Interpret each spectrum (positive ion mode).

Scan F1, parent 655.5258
- 60.0449 = 0.23 = C2H6NO+
- 81.0701 = 0.13 = C6H9+
- 83.0857 = 0.16 = C6H11+
- 95.0856 = 0.13 = C7H11+
- 97.1012 = 0.17 = C7H13+
- 106.0499 = 0.64 = C3H8NO3+
- 116.0342 = 0.14 = C4H6NO3+
- 145.0609 = 1.00 = C5H9N2O3+
- 251.2369 = 0.69 = C17H31O+
- 280.2632 = 0.29 = C18H34NO+
- 308.2581 = 0.57 = C19H34NO2+
- 326.2687 = 0.15 = C19H36NO3+
- 395.2907 = 0.28 = C22H39N2O4+
- 413.3010 = 0.21 = C22H41N2O5+
Interpretation: C37H71N2O7+; most likely C37H70N2O7 as [M+H]+. No structure assigned. Confidence 1.00. Retention 7.0 min.
Candidates for C37H70N2O7 [M+H]+, with the chance of each: CC(C)CCCCCCCCCCCC(=O)OC(CCCCCCCCCCCC(C)C)CC(=O)NCC(=O)NC(CO)C(=O)O 30%; NAGlySer 15:0/17:0, CCCCCCCCCCCCCCC(=O)OC(CCCCCCCC)CCCCCCCC(=O)NCC(=O)NC(CO)C(=O)O 3%; something else 67%

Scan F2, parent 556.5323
- 60.0449 = 0.32 = C2H6NO+
- 69.0703 = 0.18 = C5H9+
- 76.0396 = 0.17 = C2H6NO2+
- 81.0701 = 0.23 = C6H9+
- 83.0857 = 0.21 = C6H11+
- 87.0442 = 0.40 = C4H7O2+
- 95.0856 = 0.28 = C7H11+
- 97.1012 = 0.18 = C7H13+
- 252.2687 = 0.26 = C17H34N+
- 266.2840 = 0.18 = C18H36N+
- 270.2790 = 0.40 = C17H36NO+
- 284.2943 = 0.24 = C18H38NO+
- 520.5084 = 0.24 = C34H66NO2+ (loss of 2 H2O)
- 538.5194 = 1.00 = C34H68NO3+ (loss of H2O)
Interpretation: C34H70NO4+; most likely C34H69NO4 as [M+H]+. No structure assigned. Confidence 0.98. Retention 7.0 min.

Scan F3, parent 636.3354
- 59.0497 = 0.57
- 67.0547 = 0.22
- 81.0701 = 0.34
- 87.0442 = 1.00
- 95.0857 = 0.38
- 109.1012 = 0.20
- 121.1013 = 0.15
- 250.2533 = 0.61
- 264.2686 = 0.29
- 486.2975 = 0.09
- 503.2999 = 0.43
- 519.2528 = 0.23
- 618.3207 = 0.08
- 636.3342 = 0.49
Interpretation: Low-mass fragments fit 109.1012 C8H13+, 95.0857 C7H11+, 87.0442 C4H7O2+, 81.0701 C6H9+, 67.0547 C5H7+, 59.0497 C3H7O+. Retention 7.1 min.

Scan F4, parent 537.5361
- 281.2949 = 0.29 = C18H37N2+
- 282.2787 = 1.00 = C18H36NO+
- 283.2824 = 0.06
- 299.3053 = 0.22 = C18H39N2O+
- 537.5386 = 0.05 = C34H69N2O2+ precursor
Interpretation: Tentatively N-[2-(hexadecanoylamino)ethyl]hexadecanamide, CCCCCCCCCCCCCCCC(=O)NCCNC(=O)CCCCCCCCCCCCCCC or a related isomer (C34H68N2O2, [M+H]+). Confidence 0.68. Retention 7.1 min.
Candidates for C34H68N2O2 [M+H]+, with the chance of each: N-[2-(hexadecanoylamino)ethyl]hexadecanamide, CCCCCCCCCCCCCCCC(=O)NCCNC(=O)CCCCCCCCCCCCCCC 68%; something else 32%

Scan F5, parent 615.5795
- 59.0496 = 0.04 = C3H7O+
- 87.0442 = 0.22 = C4H7O2+
- 88.0476 = 0.03
- 95.0858 = 0.01 = C7H11+
- 262.2556 = 0.01
- 556.4692 = 0.07
- 615.5822 = 1.00 = C38H76N2NaO2+ precursor
Interpretation: [M+Na]+ of C38H76N2O2; probably CCCCCCCCCCCCCCCCCC(=O)NCCNC(=O)CCCCCCCCCCCCCCCCC or a near isomer. Likely class: Fatty Acyls. This ion alone may not settle the call. Confidence 0.71. Retention 7.1 min.

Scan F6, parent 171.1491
- 55.0548 = 0.06 = C4H7+
- 72.0448 = 0.47 = C3H6NO+ (loss of C6H13N)
- 83.0858 = 0.16 = C6H11+ (loss of C3H8N2O)
- 89.0710 = 0.81 = C3H9N2O+ (loss of C6H10)
- 128.1431 = 0.05 = C8H18N+ (loss of HNCO)
- 171.1493 = 1.00 = C9H19N2O+ precursor
Interpretation: C9H19N2O+; most likely C9H18N2O as [M+H]+. No structure assigned. Confidence 0.90. Retention 7.2 min.
Candidates for C9H18N2O [M+H]+, with the chance of each: 3-Cyclohexyl-1,1-dimethylurea, CN(C)C(=O)NC1CCCCC1 28%; something else 72%

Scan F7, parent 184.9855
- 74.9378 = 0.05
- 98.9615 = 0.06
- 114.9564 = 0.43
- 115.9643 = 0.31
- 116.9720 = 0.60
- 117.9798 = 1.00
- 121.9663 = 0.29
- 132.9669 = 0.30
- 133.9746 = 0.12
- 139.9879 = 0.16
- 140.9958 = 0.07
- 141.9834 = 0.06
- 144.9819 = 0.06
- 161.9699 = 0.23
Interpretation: Reads as inorganic or metal-containing ion. Confidence 0.80. Retention 7.2 min.

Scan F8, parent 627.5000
- 57.0341 = 0.11 = C3H5O+
- 59.0497 = 0.09 = C3H7O+
- 87.0442 = 0.06 = C4H7O2+
- 93.0699 = 0.02 = C7H9+
- 95.0855 = 0.06 = C7H11+
- 117.0912 = 0.03 = C6H13O2+
- 157.1230 = 0.08 = C9H17O2+
- 319.2258 = 0.03
- 321.2403 = 0.04 = C18H34NaO3+
- 345.2398 = 0.03 = C20H34NaO3+
- 347.2547 = 0.03 = C20H36NaO3+
- 349.2725 = 0.08
- 471.3835 = 0.03
- 627.4967 = 1.00 = C38H68NaO5+ precursor
Interpretation: Best ion formula, uncertain: C38H68NaO5+. A better scan would help confirm this. Confidence 0.58. Retention 7.2 min.

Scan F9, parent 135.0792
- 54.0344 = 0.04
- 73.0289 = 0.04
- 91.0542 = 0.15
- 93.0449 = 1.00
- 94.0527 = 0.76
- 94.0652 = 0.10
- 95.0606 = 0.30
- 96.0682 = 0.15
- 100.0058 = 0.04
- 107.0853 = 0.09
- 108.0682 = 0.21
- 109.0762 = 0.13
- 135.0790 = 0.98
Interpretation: Neutral losses: HCN to 108.0682. Low-mass fragments fit 107.0853 C8H11+, 95.0606 C5H7N2+, 94.0652 C6H8N+, 93.0449 C5H5N2+, 91.0542 C7H7+. Retention 7.2 min.

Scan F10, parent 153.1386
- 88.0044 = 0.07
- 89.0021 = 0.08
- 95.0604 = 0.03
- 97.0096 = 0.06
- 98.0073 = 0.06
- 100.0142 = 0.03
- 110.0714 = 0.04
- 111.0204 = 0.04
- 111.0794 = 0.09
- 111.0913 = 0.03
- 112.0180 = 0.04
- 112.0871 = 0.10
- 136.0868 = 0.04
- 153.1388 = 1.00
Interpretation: Composition C9H17N2+; not identified further. This ion alone may not settle the call. Retention 7.2 min.

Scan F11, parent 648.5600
- 67.0546 = 0.49 = C5H7+
- 81.0701 = 0.87 = C6H9+
- 93.0700 = 0.26 = C7H9+
- 95.0856 = 1.00 = C7H11+
- 97.1010 = 0.30 = C7H13+
- 107.0855 = 0.23 = C8H11+
- 109.1013 = 0.48 = C8H13+
- 119.0859 = 0.26 = C9H11+
- 121.1012 = 0.38
- 123.1171 = 0.26 = C9H15+
- 135.1167 = 0.29 = C10H15+
- 264.2680 = 0.27 = C18H34N+
- 307.2618 = 0.44 = C20H35O2+
- 517.4242 = 0.23 = C33H57O4+
Interpretation: Best ion formula, uncertain: C40H74NO5+. Confidence 0.74. Retention 7.2 min.

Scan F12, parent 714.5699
- 76.0396 = 0.27 = C2H6NO2+
- 107.0855 = 0.10 = C8H11+
- 135.1166 = 0.16 = C10H15+
- 147.1168 = 0.10 = C11H15+
- 149.1330 = 0.10 = C11H17+
- 158.0814 = 0.16 = C7H12NO3+
- 161.1326 = 0.13 = C12H17+
- 201.1640 = 0.13 = C15H21+
- 211.1481 = 0.12 = C16H19+
- 215.1796 = 0.25 = C16H23+
- 229.1587 = 0.13 = C16H21O+
- 321.2576 = 0.24 = C24H33+
- 339.2686 = 0.40 = C24H35O+
- 414.3005 = 1.00 = C26H40NO3+
Interpretation: C44H76NO6+; most likely C44H75NO6 as [M+H]+. No structure assigned. Confidence 0.80. Retention 7.2 min.
Candidates for C44H75NO6 [M+H]+, with the chance of each: CCCCCCCCC=CCCCCCCCC(=O)OC1CCC2(C)C(CCC3C2CC(O)C2(C)C(C(C)CCC(=O)NCC(=O)O)CCC32)C1 (in silico) 12%; CCCCCCCCC=CCCCCCCCC(=O)OC1CC2CC(O)CCC2(C)C2CCC3(C)C(C(C)CCC(=O)NCC(=O)O)CCC3C12 (in silico) 4%; something else 84%

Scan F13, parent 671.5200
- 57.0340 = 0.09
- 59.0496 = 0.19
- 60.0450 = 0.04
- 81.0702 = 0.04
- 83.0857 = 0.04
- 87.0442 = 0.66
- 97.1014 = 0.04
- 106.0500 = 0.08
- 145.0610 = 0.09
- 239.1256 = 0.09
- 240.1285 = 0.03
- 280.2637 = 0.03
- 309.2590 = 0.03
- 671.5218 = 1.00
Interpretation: Low-mass fragments fit 106.0500 C3H8NO3+, 97.1014 C7H13+, 87.0442 C4H7O2+, 83.0857 C6H11+, 81.0702 C6H9+, 60.0450 C2H6NO+, 59.0496 C3H7O+, 57.0340 C3H5O+. Retention 7.3 min.

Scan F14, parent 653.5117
- 110.0337 = 0.05
- 175.1094 = 0.05 = C10H16NaO+
- 179.1050 = 0.09 = C9H16NaO2+
- 189.1254 = 0.05 = C11H18NaO+
- 193.1197 = 0.05 = C10H18NaO2+
- 219.1357 = 0.05 = C12H20NaO2+
- 233.1517 = 0.13 = C13H22NaO2+
- 247.1673 = 0.10 = C14H24NaO2+
- 259.2032 = 0.05 = C16H28NaO+
- 275.1616 = 0.16 = C15H24NaO3+
- 289.1766 = 0.16 = C16H26NaO3+
- 303.1918 = 0.04 = C17H28NaO3+
- 346.2494 = 0.22
- 653.5116 = 1.00 = C40H70NaO5+ precursor
Interpretation: Best ion formula, uncertain: C40H70NaO5+. Retention 7.3 min.

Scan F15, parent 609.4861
- 59.0496 = 0.12 = C3H7O+
- 77.0769 = 0.03
- 81.0703 = 0.04 = C6H9+
- 87.0442 = 0.54 = C4H7O2+
- 89.0597 = 0.05
- 95.0857 = 0.05 = C7H11+
- 165.0911 = 0.04 = C10H13O2+
- 282.2785 = 0.07
- 301.2373 = 0.05 = C17H33O4+
- 302.2206 = 0.06
- 308.2922 = 0.03
- 310.3097 = 0.12
- 330.2526 = 0.27
- 609.4856 = 1.00 = C38H66NaO4+ precursor
Interpretation: Best ion formula, uncertain: C38H66NaO4+. This ion alone may not settle the call. Confidence 0.63. Retention 7.3 min.

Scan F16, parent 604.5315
- 59.0496 = 0.31 = C3H7O+
- 67.0546 = 0.53 = C5H7+
- 69.0702 = 0.17 = C5H9+
- 81.0701 = 0.91 = C6H9+
- 95.0856 = 1.00 = C7H11+
- 107.0857 = 0.18 = C8H11+
- 109.1012 = 0.42 = C8H13+
- 121.1014 = 0.21
- 123.1168 = 0.25 = C9H15+
- 137.1325 = 0.26 = C10H17+
- 173.1327 = 0.20 = C13H17+
- 279.2316 = 0.40 = C18H31O2+
- 307.2631 = 0.18 = C20H35O2+
- 587.5024 = 0.20 = C38H67O4+ (loss of NH3)
Interpretation: C38H70NO4+; most likely C38H66O4 as [M+NH4]+. No structure assigned. Confidence 0.97. Retention 7.3 min.

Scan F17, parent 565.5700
- 264.2682 = 0.13 = C18H34N+
- 281.2948 = 0.30 = C18H37N2+
- 282.2786 = 1.00 = C18H36NO+
- 283.2821 = 0.06
- 299.3051 = 0.23 = C18H39N2O+
- 309.3258 = 0.28 = C20H41N2+
- 310.3097 = 0.95 = C20H40NO+
- 311.3127 = 0.06
- 327.3370 = 0.22 = C20H43N2O+
- 565.5675 = 0.10 = C36H73N2O2+ precursor
Interpretation: [M+H]+ of C36H72N2O2; probably N-[2-(hexadecanoylamino)ethyl]octadecanamide, CCCCCCCCCCCCCCCCCC(=O)NCCNC(=O)CCCCCCCCCCCCCCC or a near isomer. Likely class: Fatty Acyls. Confidence 0.73. Retention 7.3 min.
Candidates for C36H72N2O2 [M+H]+, with the chance of each: N-[2-(hexadecanoylamino)ethyl]octadecanamide, CCCCCCCCCCCCCCCCCC(=O)NCCNC(=O)CCCCCCCCCCCCCCC 73%; something else 27%

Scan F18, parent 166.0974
- 83.0606 = 0.20 = C4H7N2+ (loss of C4H5NO)
- 107.0604 = 0.06 = C6H7N2+ (loss of C2H5NO)
- 120.0808 = 0.07
- 122.0714 = 0.39 = C6H8N3+ (loss of C2H4O)
- 124.0871 = 1.00 = C6H10N3+ (loss of C2H2O)
- 125.0822 = 0.75
- 148.0867 = 0.09 = C8H10N3+ (loss of H2O)
- 149.0825 = 0.05
- 166.0977 = 0.40 = C8H12N3O+ precursor
Interpretation: C8H12N3O+; most likely C8H11N3O as [M+H]+. No structure assigned. Confidence 0.88. Retention 7.3 min.
Candidates for C8H11N3O [M+H]+, with the chance of each: N-[(2-methylpyrimidin-4-yl)methyl]acetamide, CC(=O)NCc1ccnc(C)n1 5%; CC(=O)Cc1cnc(C)nc1N (in silico) 5%; Cc1ncc(CCC=O)c(N)n1 (in silico) 3%; something else 87%

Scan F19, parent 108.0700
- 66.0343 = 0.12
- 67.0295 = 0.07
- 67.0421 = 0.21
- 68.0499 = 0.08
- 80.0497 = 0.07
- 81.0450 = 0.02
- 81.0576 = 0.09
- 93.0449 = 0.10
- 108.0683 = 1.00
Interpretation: Low-mass fragments fit 93.0449 C5H5N2+, 81.0450 C4H5N2+, 80.0497 C5H6N+, 68.0499 C4H6N+, 67.0295 C3H3N2+, 66.0343 C4H4N+. Retention 7.3 min.

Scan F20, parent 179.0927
- 58.0656 = 0.41 = C3H8N+
- 59.0735 = 0.04
- 91.0543 = 0.27
- 95.0604 = 0.12 = C5H7N2+ (loss of C3H4N2O)
- 119.0493 = 1.00
- 120.0526 = 0.16
- 137.0822 = 0.51 = C6H9N4+ (loss of C2H2O)
- 179.0927 = 0.08 = C8H11N4O+ precursor
Interpretation: Composition C8H11N4O+; not identified further. Confidence 0.99. Retention 7.3 min.

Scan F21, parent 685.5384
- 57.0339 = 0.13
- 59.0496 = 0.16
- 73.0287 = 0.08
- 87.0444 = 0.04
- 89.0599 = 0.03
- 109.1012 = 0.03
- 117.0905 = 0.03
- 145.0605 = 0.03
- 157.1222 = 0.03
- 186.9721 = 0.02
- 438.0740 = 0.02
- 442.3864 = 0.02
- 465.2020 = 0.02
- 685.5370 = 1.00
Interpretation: Low-mass fragments fit 145.0605 C5H9N2O3+, 109.1012 C8H13+, 89.0599 C4H9O2+, 87.0444 C4H7O2+, 73.0287 C3H5O2+, 59.0496 C3H7O+, 57.0339 C3H5O+. Often a marker: 89.0599 (polyethylene glycol unit); isomers are possible. Retention 7.3 min.

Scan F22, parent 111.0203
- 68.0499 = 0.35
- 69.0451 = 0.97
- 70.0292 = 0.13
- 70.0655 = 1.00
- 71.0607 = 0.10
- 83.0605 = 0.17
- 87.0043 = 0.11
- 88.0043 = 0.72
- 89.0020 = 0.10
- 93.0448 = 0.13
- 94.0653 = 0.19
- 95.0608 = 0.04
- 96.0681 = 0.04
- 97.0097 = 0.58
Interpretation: Unassigned. Retention 7.4 min.

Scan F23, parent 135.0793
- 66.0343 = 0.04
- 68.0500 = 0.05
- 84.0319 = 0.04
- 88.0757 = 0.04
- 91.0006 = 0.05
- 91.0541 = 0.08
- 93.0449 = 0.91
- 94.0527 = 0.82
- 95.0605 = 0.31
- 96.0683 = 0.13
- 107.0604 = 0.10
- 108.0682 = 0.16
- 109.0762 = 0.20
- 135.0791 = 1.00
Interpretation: Neutral losses: HCN to 108.0682. Low-mass fragments fit 107.0604 C6H7N2+, 95.0605 C5H7N2+, 93.0449 C5H5N2+, 91.0541 C7H7+, 68.0500 C4H6N+. Retention 7.4 min.

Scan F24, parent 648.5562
- 67.0546 = 0.59 = C5H7+
- 69.0703 = 0.32 = C5H9+
- 81.0701 = 1.00 = C6H9+
- 93.0699 = 0.37 = C7H9+
- 95.0856 = 0.99 = C7H11+
- 97.1012 = 0.29 = C7H13+
- 107.0855 = 0.42 = C8H11+
- 109.1012 = 0.64 = C8H13+
- 119.0857 = 0.33 = C9H11+
- 121.1012 = 0.43
- 123.1167 = 0.36 = C9H15+
- 145.1012 = 0.29 = C11H13+
- 307.2626 = 0.44 = C20H35O2+
- 417.3737 = 0.50 = C28H49O2+
Interpretation: Best ion formula, uncertain: C40H74NO5+. Confidence 0.74. Retention 7.4 min.

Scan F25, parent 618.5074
- 69.0700 = 0.06 = C5H9+
- 81.0700 = 0.09 = C6H9+
- 87.0443 = 0.06 = C4H7O2+
- 95.0855 = 0.19 = C7H11+
- 123.1171 = 0.07 = C9H15+
- 135.1176 = 0.05 = C10H15+
- 137.1319 = 0.05 = C10H17+
- 163.1483 = 0.06 = C12H19+
- 195.0625 = 0.09
- 250.2534 = 0.08 = C17H32N+
- 319.1872 = 0.10
- 558.4832 = 0.12
- 576.5054 = 0.05
- 618.5073 = 1.00 = C38H68NO5+ precursor
Interpretation: Best ion formula, uncertain: C38H68NO5+. A better scan would help confirm this. Confidence 0.73. Retention 7.4 min.

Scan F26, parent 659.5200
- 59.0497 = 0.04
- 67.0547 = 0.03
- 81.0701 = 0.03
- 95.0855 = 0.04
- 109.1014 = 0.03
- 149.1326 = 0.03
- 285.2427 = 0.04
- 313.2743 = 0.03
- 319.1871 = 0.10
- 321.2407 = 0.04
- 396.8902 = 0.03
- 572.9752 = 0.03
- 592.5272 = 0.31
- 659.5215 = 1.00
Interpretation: Best ion formula, uncertain: C39H72NaO6+. A better scan would help confirm this. Retention 7.4 min.

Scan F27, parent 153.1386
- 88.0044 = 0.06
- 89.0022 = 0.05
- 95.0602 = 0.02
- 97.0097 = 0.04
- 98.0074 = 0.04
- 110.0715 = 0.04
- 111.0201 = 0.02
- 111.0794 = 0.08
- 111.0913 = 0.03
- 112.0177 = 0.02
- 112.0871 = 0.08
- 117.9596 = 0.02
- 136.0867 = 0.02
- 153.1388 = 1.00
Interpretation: Composition C9H17N2+; not identified further. A better scan would help confirm this. Retention 7.5 min.

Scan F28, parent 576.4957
- 59.0497 = 0.05 = C3H7O+
- 67.0546 = 0.02 = C5H7+
- 73.0287 = 0.02 = C3H5O2+
- 81.0704 = 0.02 = C6H9+
- 83.0860 = 0.01 = C6H11+
- 87.0442 = 0.11 = C4H7O2+
- 95.0855 = 0.02 = C7H11+
- 235.1306 = 0.10 = C12H20NaO3+
- 242.2477 = 0.01 = C15H32NO+
- 494.4918 = 0.05 = C32H64NO2+ (loss of C2H3NaO2)
- 495.5013 = 0.02
- 516.4758 = 0.15 = C32H63NNaO2+ (loss of C2H4O2)
- 517.4814 = 0.03
- 576.4970 = 1.00 = C34H67NNaO4+ precursor
Interpretation: C34H67NNaO4+; most likely C34H67NO4 as [M+Na]+. No structure assigned. Confidence 0.82. Retention 7.5 min.

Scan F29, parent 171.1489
- 55.0548 = 0.07 = C4H7+
- 72.0448 = 0.47 = C3H6NO+ (loss of C6H13N)
- 83.0859 = 0.14 = C6H11+ (loss of C3H8N2O)
- 89.0711 = 0.79 = C3H9N2O+ (loss of C6H10)
- 171.1493 = 1.00 = C9H19N2O+ precursor
Interpretation: C9H19N2O+; most likely C9H18N2O as [M+H]+. No structure assigned. Confidence 0.90. Retention 7.5 min.
Candidates for C9H18N2O [M+H]+, with the chance of each: 3-Cyclohexyl-1,1-dimethylurea, CN(C)C(=O)NC1CCCCC1 28%; something else 72%

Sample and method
Organism: Homo sapiens
Acquired on: Q Exactive
Run details: clinical group: healthy; method: C18 positive ESI, Q Exactive; extract: ethanol-water (9:1); material: feces
Data set: Amerindians UrbanizationGradient
Repository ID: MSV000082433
